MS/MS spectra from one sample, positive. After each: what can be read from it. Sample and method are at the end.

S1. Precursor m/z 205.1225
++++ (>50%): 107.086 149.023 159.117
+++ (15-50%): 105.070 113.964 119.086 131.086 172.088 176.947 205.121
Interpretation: Mass differences fit CH2O2 to 159.117. Fragments with one fitting formula: 159.117 C12H15+, 131.086 C10H11+, 119.086 C9H11+, 107.086 C8H11+, 105.070 C8H9+. No confident formula. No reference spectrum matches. Observed at 946 s.

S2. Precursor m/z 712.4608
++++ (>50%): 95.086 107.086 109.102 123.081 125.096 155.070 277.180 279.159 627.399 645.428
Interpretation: Fragments with one fitting formula: 155.070 C8H11O3+, 125.096 C8H13O+, 123.081 C8H11O+, 109.102 C8H13+, 107.086 C8H11+, 95.086 C7H11+. Tentative formulas, best first: C38H66NO11+ (95% of fragment height). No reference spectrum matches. Observed at 859 s.

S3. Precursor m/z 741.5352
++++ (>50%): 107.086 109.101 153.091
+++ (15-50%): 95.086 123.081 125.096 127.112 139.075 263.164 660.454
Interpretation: C41H74NO10+; most likely C41H70O10 as [M+NH4]+. No structure assigned. What was isolated is the M+1 isotope of that ion. Observed at 914 s.

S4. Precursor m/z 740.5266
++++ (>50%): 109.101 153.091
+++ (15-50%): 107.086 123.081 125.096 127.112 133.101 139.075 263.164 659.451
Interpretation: Fragments with one fitting formula: 133.101 C10H13+, 127.112 C8H15O+, 125.096 C8H13O+, 123.081 C8H11O+, 109.101 C8H13+, 107.086 C8H11+. Tentative formulas, best first: C39H75NNaO10+ (100% of fragment height). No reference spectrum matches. Observed at 912 s.

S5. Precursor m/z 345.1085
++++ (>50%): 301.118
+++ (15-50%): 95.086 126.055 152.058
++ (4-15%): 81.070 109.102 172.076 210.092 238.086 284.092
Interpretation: Mass differences fit CO2 to 301.118. Fragments with one fitting formula: 126.055 C6H8NO2+, 109.102 C8H13+, 95.086 C7H11+, 81.070 C6H9+. Tentative formulas, best first: C17H17N2O6+ (86% of fragment height). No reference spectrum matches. Observed at 936 s.

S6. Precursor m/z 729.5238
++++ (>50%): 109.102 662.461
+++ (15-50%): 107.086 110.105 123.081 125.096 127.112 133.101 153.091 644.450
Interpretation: Fragments with one fitting formula: 153.091 C9H13O2+, 133.101 C10H13+, 127.112 C8H15O+, 125.096 C8H13O+, 123.081 C8H11O+, 109.102 C8H13+, 107.086 C8H11+. No confident formula. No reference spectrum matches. Observed at 881 s.

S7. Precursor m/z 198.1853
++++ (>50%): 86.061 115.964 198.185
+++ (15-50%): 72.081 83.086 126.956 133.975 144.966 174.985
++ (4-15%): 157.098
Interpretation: C12H24NO+; most likely C12H23NO as [M+H]+. No structure assigned. Observed at 956 s.

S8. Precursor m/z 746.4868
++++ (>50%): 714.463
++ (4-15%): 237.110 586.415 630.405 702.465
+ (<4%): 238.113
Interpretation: Ion formula probably C41H70NaO10+. What was isolated is the M+1 isotope of that ion. Observed at 914 s.

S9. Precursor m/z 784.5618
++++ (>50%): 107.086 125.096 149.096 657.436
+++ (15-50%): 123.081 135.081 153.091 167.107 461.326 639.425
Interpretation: Fragments with one fitting formula: 149.096 C10H13O+, 135.081 C9H11O+, 125.096 C8H13O+, 123.081 C8H11O+, 107.086 C8H11+. No confident formula. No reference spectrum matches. Observed at 913 s.

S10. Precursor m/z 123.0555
++++ (>50%): 79.018 [C5H3O+ loss of CH4N2]
+++ (15-50%): 70.013 88.024 95.050 123.055 [C6H7N2O+ (precursor)]
++ (4-15%): 80.050 [C5H6N+ loss of HNCO] 81.070 95.086 100.025
+ (<4%): 96.045
Interpretation: Likely Nicotinamide, NC(=O)c1cccnc1 (C6H6N2O, [M+H]+). Likely class: Pyridines and derivatives. Observed at 949 s.
Chance of each structure for C6H6N2O [M+H]+: Nicotinamide, NC(=O)c1cccnc1, p=0.71; other, p=0.29

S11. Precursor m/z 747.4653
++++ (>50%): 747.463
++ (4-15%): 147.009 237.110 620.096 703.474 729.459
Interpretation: Likely Nigericin, COC1CC(CC2CCC(C)C(C(C)C(=O)O)O2)OC2(OC(C)(C3CCC(C)(C4OC(C5OC(O)(CO)C(C)CC5C)CC4C)O3)CC2C)C1C or a close isomer (C40H68O11, [M+Na]+). Observed at 957 s.

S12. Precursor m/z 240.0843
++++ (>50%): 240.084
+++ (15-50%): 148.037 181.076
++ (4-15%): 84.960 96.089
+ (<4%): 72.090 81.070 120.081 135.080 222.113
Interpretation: Fragments with one fitting formula: 81.070 C6H9+. No confident formula. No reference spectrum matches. Observed at 942 s.

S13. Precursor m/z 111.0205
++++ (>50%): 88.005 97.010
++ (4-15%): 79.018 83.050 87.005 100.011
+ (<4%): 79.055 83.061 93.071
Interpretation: No confident formula. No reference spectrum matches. Observed at 957 s.

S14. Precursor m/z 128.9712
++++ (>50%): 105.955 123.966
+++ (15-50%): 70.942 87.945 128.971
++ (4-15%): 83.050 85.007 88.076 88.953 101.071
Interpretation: No confident formula. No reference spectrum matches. Observed at 961 s.

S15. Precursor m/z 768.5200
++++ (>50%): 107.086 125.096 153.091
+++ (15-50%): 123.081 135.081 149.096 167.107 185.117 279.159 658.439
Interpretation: Fragments with one fitting formula: 149.096 C10H13O+, 135.081 C9H11O+, 125.096 C8H13O+, 123.081 C8H11O+, 107.086 C8H11+. No confident formula. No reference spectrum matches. Observed at 899 s.

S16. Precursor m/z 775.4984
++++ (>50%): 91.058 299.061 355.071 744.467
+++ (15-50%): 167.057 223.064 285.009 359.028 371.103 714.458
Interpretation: Likely siloxane background ion. Observed at 909 s.

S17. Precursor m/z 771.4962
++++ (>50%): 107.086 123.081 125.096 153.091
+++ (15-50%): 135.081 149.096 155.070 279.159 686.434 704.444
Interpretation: Fragments with one fitting formula: 155.070 C8H11O3+, 149.096 C10H13O+, 135.081 C9H11O+, 125.096 C8H13O+, 123.081 C8H11O+, 107.086 C8H11+. No confident formula. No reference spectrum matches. Observed at 871 s.

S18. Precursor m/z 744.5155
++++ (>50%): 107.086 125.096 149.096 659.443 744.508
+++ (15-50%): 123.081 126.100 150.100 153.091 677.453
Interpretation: Fragments with one fitting formula: 149.096 C10H13O+, 125.096 C8H13O+, 123.081 C8H11O+, 107.086 C8H11+. Tentative formulas, best first: C42H70N3O8+ (82% of fragment height); C40H75NO9P+ (82% of fragment height). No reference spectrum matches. Observed at 900 s.

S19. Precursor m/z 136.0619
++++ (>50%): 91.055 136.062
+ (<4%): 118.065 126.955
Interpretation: The ion is C5H6N5+. Observed at 943 s.

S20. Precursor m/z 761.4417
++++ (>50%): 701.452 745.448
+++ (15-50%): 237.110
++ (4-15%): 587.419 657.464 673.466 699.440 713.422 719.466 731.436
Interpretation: Ion formula probably C40H66NaO12+. Another ion of the same compound would help confirm this. Observed at 863 s.

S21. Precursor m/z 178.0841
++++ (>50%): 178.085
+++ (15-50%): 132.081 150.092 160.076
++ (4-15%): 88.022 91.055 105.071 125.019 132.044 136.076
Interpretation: The ion is C8H13NNaO2+. Another ion of the same compound would help confirm this. Observed at 955 s.

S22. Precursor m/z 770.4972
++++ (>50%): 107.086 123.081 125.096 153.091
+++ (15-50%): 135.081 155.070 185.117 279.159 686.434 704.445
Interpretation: Fragments with one fitting formula: 155.070 C8H11O3+, 135.081 C9H11O+, 125.096 C8H13O+, 123.081 C8H11O+, 107.086 C8H11+. No confident formula. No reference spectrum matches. Observed at 872 s.

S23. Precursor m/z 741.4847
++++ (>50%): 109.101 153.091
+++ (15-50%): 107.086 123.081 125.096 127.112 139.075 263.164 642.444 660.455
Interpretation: Fragments with one fitting formula: 127.112 C8H15O+, 125.096 C8H13O+, 123.081 C8H11O+, 109.101 C8H13+, 107.086 C8H11+. No confident formula. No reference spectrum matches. Observed at 912 s.

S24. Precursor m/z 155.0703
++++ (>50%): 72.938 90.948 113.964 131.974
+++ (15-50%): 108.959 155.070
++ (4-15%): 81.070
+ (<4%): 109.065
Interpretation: The ion is C8H11O3+. Some main peaks are unassigned, so the spectrum may be mixed. Observed at 952 s.

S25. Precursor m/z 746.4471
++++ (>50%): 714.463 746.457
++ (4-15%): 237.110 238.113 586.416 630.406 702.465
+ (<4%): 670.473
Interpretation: Tentative formulas, best first: C36H71NNaO9P2+ (79% of fragment height). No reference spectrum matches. Observed at 907 s.

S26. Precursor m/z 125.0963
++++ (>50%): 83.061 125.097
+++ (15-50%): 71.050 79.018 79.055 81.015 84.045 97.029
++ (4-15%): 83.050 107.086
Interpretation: Ion formula probably C8H13O+. This spectrum alone may not be enough to confirm it. Observed at 939 s.

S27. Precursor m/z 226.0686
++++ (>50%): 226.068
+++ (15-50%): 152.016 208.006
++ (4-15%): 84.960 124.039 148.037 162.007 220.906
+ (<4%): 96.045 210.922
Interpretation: Fragments with one fitting formula: 96.045 C5H6NO+. No confident formula. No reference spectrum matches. Observed at 943 s.

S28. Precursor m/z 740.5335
++++ (>50%): 107.086 [C8H11+] 109.101 [C8H13+] 153.091 [C9H13O2+] 185.117 [C10H17O3+]
+++ (15-50%): 123.081 [C8H11O+] 125.096 [C8H13O+] 127.112 [C8H15O+] 133.101 [C10H13+] 135.080 [C9H11O+] 673.467 [C40H65O8+ loss of CH9NO2]
Interpretation: Tentatively Nigericin, (28S)-, COC1CC(CC2CCC(C)C(C(C)C(C)=O)O2)OC2(OC(C)(C3CCC(C)(C4OC(C5OC(O)(CO)C(C)CC5C)CC4C)O3)CC2C)C1C or a related isomer (C41H70O10, [M+NH4]+). Observed at 856 s.
Chance of each structure for C41H70O10 [M+NH4]+: Nigericin, (28S)-, COC1CC(CC2CCC(C)C(C(C)C(C)=O)O2)OC2(OC(C)(C3CCC(C)(C4OC(C5OC(O)(CO)C(C)CC5C)CC4C)O3)CC2C)C1C, p=0.11; Grisorixin methyl ester, COC(=O)C(C)C1OC(CC2CC(OC)C(C)C3(O2)OC(C)(C2CCC(C)(C4OC(C5OC(C)(O)C(C)CC5C)CC4C)O2)CC3C)CCC1C, p=0.05; other, p=0.84

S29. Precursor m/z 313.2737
++++ (>50%): 313.274 [C19H37O3+ (precursor)]
+++ (15-50%): 71.086 [C5H11+] 85.102 [C6H13+] 95.086 [C7H11+]
++ (4-15%): 81.070 [C6H9+] 83.086 [C6H11+] 84.960 97.101 [C7H13+] 109.102 [C8H13+] 137.133 [C10H17+ loss of C9H20O3]
Interpretation: Probably MG 16:0, C19H38O4, as [M+H-H2O]+. Observed at 953 s.

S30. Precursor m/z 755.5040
++++ (>50%): 107.086 [C8H11+] 125.096 [C8H13O+] 139.075 [C8H11O2+] 153.091 [C9H13O2+] 185.117 [C10H17O3+] 263.164 [C16H23O3+]
+++ (15-50%): 95.086 [C7H11+] 109.102 [C8H13+] 123.081 [C8H11O+] 264.168
Interpretation: Ion formula probably C40H71N2O11+. Another ion of the same compound would help confirm this. Observed at 896 s.

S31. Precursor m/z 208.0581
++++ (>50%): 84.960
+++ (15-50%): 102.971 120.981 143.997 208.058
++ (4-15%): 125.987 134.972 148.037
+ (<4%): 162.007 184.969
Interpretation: The ion is C8H11NNaO4+. Another ion of the same compound would help confirm this. Some main peaks are unassigned, so the spectrum may be mixed. Observed at 948 s.

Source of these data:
MS platform: Q Exactive
Study design: Streptomyces scabiei 87.22 was grown on three media (modified MYM, YMS and OBA) and extracted with ethyl acetate. Medium-only controls were run alongside cultures to separate strain metabolites from medium background.
Sample metadata: run type: medium control; extract: ethyl acetate; medium: modified MYM agar
Title: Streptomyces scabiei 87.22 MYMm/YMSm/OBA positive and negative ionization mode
